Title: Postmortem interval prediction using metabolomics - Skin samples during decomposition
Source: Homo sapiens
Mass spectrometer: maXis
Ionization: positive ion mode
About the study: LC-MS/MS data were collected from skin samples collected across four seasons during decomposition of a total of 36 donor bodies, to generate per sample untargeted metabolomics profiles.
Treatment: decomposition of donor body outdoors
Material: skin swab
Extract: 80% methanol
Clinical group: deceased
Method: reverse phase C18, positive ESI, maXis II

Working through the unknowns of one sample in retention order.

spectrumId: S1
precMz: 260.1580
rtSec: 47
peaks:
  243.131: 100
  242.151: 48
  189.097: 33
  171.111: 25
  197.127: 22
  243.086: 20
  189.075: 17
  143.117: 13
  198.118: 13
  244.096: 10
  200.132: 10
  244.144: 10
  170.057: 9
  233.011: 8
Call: Mass differences fit NH3 to 243.131. Formula: undetermined. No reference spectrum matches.

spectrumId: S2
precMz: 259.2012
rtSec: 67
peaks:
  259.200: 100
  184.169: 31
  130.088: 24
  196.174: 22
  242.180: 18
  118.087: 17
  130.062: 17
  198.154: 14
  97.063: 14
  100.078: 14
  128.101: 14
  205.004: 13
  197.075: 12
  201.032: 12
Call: Mass differences fit C2H5NO2 to 184.169. By mass alone: 118.087 C5H12NO2+. Formula: undetermined. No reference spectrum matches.

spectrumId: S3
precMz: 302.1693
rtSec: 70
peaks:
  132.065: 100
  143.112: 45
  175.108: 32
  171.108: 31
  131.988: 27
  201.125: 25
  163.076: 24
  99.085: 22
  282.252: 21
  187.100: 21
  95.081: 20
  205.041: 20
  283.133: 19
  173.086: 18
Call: By mass alone: 132.065 C5H10NO3+. Formula: undetermined. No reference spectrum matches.

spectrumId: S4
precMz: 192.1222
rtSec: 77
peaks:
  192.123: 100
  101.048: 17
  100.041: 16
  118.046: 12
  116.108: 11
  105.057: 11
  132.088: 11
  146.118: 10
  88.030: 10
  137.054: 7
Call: Mass differences fit CH2O2 to 146.118. Fragment formulas: 146.118 C7H16NO2+, 116.108 C6H14NO+, 100.041 C4H6NO2+. Best ion formula, uncertain: C8H18NO4+.

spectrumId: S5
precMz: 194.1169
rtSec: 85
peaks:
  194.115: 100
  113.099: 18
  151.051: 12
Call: Best ion formula, uncertain: C9H17NNaO2+. This ion alone may not settle the call.

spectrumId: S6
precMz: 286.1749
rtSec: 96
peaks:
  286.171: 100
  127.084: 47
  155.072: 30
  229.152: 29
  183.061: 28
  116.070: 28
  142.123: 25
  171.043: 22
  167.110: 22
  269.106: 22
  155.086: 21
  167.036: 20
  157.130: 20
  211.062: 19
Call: By mass alone: 116.070 C5H10NO2+. Formula: undetermined. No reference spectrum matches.

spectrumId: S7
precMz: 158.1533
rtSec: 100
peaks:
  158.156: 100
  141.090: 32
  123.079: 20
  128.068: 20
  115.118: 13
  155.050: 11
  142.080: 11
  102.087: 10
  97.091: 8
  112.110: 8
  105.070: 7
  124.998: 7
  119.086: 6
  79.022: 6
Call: Formula: undetermined. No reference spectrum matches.

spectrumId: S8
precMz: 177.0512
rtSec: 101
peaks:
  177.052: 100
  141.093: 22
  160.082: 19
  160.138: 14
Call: Best ion formula, uncertain: C8H10NaO3+. This ion alone may not settle the call.

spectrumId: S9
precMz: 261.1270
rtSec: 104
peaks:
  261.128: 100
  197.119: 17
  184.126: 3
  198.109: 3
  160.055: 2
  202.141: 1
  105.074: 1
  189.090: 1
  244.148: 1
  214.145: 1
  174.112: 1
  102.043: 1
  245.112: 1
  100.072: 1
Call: Best ion formula, uncertain: C10H22NaO6+. This ion alone may not settle the call.

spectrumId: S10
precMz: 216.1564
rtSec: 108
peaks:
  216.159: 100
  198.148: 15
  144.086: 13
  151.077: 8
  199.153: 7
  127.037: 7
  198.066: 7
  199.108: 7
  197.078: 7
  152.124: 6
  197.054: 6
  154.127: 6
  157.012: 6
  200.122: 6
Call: Best ion formula, uncertain: C11H22NO3+. This scan alone may not settle the call.

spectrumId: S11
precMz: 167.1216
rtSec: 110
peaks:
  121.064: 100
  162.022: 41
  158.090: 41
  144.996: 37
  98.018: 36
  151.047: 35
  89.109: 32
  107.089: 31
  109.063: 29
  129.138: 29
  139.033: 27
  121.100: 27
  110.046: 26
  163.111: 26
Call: Formula: undetermined. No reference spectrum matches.

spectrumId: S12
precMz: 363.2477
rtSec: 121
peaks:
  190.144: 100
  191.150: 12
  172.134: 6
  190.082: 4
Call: Tentative formulas, best first: C17H35N2O6+, score 0.13. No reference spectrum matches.

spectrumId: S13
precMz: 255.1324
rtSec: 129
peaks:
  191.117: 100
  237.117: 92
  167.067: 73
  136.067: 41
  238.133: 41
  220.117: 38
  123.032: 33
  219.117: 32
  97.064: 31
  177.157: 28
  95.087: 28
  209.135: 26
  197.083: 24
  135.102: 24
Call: Mass differences fit CH2O2 + H2O to 191.117. By mass alone: 95.087 C7H11+. Formula: undetermined. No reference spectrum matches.

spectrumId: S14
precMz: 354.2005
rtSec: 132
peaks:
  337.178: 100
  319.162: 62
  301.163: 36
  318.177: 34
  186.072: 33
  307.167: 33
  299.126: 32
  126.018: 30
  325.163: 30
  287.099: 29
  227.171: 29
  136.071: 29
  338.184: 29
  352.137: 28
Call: Mass differences fit H2O + NH3 to 319.162. Tentative formulas, best first: C17H28N3O5+, score 0.59. If C17H28N3O5+: fragment formulas: 337.178 C17H25N2O5+, 319.162 C17H23N2O4+, 307.167 C16H23N2O4+, 126.018 C5H4NO3+. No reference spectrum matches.

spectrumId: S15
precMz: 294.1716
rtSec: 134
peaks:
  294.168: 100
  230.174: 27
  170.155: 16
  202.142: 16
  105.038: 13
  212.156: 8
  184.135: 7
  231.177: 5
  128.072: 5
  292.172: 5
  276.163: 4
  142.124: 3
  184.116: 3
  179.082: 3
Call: Mass differences fit H2O to 276.163. By mass alone: 142.124 C8H16NO+. Tentative formulas, best first: C16H24NO4+, score 0.62; C13H28NO4S+, score 0.38. The first would be C16H23NO4 as [M+H]+. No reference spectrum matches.

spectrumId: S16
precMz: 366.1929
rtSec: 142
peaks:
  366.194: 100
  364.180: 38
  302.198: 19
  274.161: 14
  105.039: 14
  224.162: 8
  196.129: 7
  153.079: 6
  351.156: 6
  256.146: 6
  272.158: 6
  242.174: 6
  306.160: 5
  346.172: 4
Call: Formula: undetermined. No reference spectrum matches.

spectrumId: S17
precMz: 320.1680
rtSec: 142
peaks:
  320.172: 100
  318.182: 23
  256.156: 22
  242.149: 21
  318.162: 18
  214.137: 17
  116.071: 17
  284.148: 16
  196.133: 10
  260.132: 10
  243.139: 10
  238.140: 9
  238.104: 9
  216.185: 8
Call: Mass differences fit 2 H2O to 284.148. By mass alone: 116.071 C5H10NO2+. Formula: undetermined. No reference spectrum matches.

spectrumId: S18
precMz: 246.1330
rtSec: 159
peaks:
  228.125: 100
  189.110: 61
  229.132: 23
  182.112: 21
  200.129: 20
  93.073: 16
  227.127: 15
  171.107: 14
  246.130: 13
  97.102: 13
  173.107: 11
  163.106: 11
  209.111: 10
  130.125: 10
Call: Mass differences fit H2O to 228.125, CH2O2 to 200.129. Peaks explained: 228.125 C11H18NO4+, 189.110 C9H17O4+. Likely formula C11H19NO5 ([M+H]+, ion C11H20NO5+).

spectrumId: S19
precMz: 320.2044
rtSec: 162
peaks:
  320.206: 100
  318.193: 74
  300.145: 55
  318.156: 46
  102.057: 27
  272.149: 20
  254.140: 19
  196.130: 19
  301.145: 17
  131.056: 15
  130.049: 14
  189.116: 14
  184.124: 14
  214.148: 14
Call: By mass alone: 102.057 C4H8NO2+. Formula: undetermined. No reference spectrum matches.

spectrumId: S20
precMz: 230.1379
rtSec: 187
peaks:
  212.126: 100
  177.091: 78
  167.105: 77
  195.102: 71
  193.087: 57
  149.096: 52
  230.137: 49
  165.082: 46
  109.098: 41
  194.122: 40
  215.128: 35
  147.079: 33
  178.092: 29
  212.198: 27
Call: Mass differences fit H2O + NH3 to 195.102. Main product ions: 212.126 C11H18NO3+, 195.102 C11H15O3+, 177.091 C11H13O2+, 167.105 C10H15O2+, 149.096 C10H13O+, 147.079 C10H11O+. Best ion formula, uncertain: C11H20NO4+.

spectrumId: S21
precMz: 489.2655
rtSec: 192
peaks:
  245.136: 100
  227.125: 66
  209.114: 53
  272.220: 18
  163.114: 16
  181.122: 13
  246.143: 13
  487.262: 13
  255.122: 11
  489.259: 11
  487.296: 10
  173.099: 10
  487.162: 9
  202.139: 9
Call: Ion formula C24H41O10+; adduct and structure open. This scan alone may not settle the call.

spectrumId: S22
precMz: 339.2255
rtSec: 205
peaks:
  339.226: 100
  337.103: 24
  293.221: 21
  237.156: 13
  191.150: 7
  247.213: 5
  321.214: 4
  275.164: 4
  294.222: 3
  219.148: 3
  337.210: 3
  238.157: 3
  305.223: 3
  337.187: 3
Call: Mass differences fit H2O to 321.214, CH2O2 to 293.221. Formula: undetermined. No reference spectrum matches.

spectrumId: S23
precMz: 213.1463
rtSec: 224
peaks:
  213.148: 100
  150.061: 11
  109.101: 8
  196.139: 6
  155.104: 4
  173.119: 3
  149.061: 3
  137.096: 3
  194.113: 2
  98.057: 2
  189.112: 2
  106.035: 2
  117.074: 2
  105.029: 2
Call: Best ion formula, uncertain: C12H21O3+. This scan alone may not settle the call.

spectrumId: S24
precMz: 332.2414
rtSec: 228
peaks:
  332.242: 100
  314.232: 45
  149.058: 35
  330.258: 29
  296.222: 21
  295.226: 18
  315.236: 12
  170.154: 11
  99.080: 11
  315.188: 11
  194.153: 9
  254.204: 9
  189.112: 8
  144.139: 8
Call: Mass differences fit H2O to 314.232, 2 H2O to 296.222. Formula: undetermined. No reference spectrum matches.

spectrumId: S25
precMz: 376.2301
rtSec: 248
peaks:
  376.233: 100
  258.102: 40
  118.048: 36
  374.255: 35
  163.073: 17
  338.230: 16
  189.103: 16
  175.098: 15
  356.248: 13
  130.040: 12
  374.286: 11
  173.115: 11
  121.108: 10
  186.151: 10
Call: By mass alone: 118.048 C4H8NO3+. Formula: undetermined. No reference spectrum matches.

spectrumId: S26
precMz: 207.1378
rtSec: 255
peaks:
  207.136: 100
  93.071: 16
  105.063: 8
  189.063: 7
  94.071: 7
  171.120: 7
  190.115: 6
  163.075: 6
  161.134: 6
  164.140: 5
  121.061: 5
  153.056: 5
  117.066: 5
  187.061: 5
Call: Mass differences fit CH2O2 to 161.134. Fragment formulas: 163.075 C10H11O2+, 93.071 C7H9+. Best ion formula, uncertain: C13H19O2+.

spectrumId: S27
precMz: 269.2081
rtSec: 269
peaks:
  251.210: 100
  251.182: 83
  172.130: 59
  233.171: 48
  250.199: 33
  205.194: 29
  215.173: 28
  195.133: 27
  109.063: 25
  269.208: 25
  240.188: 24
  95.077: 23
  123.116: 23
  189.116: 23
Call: Mass differences fit CH2O2 + H2O to 205.194. Best ion formula, uncertain: C16H29O3+. This scan alone may not settle the call. Much of the strong signal is not assigned to this ion.

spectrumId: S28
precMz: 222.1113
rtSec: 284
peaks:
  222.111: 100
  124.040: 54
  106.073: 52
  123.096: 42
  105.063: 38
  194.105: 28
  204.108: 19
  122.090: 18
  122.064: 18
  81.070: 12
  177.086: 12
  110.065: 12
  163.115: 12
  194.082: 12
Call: Mass differences fit C2H4 to 194.082. Fragments: 194.082 C10H12NO3+, 124.040 C6H6NO2+, 81.070 C6H9+. Best ion formula, uncertain: C12H16NO3+.

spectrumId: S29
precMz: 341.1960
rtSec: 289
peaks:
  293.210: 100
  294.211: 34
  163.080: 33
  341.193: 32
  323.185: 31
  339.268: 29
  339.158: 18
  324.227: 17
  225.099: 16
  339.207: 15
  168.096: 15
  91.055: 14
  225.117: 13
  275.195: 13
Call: Mass differences fit H2O to 323.185. By mass alone: 91.055 C7H7+. Formula: undetermined. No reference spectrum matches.
